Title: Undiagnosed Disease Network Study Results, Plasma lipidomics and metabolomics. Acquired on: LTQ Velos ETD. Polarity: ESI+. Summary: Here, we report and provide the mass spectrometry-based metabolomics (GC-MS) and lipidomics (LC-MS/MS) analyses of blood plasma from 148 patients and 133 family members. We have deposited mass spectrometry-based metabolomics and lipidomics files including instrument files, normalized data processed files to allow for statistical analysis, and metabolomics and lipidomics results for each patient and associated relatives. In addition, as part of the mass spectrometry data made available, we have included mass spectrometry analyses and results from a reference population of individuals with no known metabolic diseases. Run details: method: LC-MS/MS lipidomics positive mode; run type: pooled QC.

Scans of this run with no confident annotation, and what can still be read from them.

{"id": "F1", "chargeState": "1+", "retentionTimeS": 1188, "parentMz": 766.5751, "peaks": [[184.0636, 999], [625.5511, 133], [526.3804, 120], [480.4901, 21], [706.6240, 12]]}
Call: The ion is C44H81NO7P+. A better scan would help confirm this.

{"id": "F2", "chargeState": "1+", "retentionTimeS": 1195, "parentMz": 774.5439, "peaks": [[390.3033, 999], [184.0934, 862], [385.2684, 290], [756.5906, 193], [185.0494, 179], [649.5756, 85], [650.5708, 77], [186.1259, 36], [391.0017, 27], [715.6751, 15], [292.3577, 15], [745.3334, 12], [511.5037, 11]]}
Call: Best ion formula, uncertain: C45H77NO7P+.

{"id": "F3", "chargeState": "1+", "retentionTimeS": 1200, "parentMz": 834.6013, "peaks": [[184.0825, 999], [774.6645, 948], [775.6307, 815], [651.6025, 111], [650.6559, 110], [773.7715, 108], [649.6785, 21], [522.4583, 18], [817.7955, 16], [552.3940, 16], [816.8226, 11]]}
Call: Best ion formula, uncertain: C48H85NO8P+.
